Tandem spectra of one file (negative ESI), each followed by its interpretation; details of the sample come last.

{"Id": "S1", "ParentMz": 293.1761, "moz": [221.155, 236.105, 96.969, 220.146, 78.958, 93.039, 138.828, 179.043, 81.907, 142.842, 145.044], "int": [100, 64, 38, 35, 28, 21, 18, 18, 17, 16, 15], "assignment": ["C14H21O2- (C3H4O2 lost)", "C13H16O4-•", "", "C14H20O2-•", "", "", "", "", "", "", ""]}
Interpretation: The ion is C17H25O4-. A better scan would help confirm this. Confidence 0.98. Eluted at 617 s. Collision energy 35.

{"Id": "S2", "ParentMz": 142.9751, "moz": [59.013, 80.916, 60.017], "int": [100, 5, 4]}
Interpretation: Tentative composition C2H4ClO5-. This ion alone may not settle the call. Confidence 0.69. The spectrum may be mixed. Eluted at 618 s. Collision energy 35.

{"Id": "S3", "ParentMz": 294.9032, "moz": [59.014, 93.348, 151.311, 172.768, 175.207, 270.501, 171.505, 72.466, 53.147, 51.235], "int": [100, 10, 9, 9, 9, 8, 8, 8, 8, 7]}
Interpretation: Likely salt cluster ion: C4H6O8ClK2-. A better scan would help confirm this. Confidence 0.94. Eluted at 619 s. Collision energy 35.

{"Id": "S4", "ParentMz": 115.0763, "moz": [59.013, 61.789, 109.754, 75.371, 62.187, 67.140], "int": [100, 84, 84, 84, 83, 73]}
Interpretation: The ion is C6H11O2-. A better scan would help confirm this. Much of the strong signal is not assigned to this ion. The spectrum may be mixed. Eluted at 620 s. Collision energy 35.

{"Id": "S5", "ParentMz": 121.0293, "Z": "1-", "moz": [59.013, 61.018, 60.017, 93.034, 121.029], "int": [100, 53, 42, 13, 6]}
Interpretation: C7H5O2-; most likely C7H6O2 as [M-H]-. No structure assigned. Eluted at 621 s. Collision energy 35.

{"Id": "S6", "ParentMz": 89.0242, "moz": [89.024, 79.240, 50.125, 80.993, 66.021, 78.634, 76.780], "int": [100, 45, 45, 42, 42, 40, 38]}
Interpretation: Tentative composition C3H5O3-. A better scan would help confirm this. Much of the strong signal is not assigned to this ion. Eluted at 621 s. Collision energy 35.

{"Id": "S7", "ParentMz": 143.0712, "moz": [59.014, 80.916], "int": [100, 6], "assignment": ["C2H3O2- (C5H8O lost)", ""]}
Interpretation: C7H11O3-; most likely C7H12O3 as [M-H]-. No structure assigned. Confidence 0.81. The spectrum may be mixed. Eluted at 621 s. Collision energy 35.

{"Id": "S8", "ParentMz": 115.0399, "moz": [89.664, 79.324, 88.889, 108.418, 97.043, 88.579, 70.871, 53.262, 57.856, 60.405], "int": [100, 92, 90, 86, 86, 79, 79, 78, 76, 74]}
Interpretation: Tentative composition C5H7O3-. A better scan would help confirm this. Much of the strong signal is not assigned to this ion. The spectrum may be mixed. Eluted at 621 s. Collision energy 35.

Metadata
Source: Vibrio cholerae
Acquired on: Thermo Fusion Orbitrap
Method: hilic neg
Strain: N16961 background
Material: bacterial cells
Sample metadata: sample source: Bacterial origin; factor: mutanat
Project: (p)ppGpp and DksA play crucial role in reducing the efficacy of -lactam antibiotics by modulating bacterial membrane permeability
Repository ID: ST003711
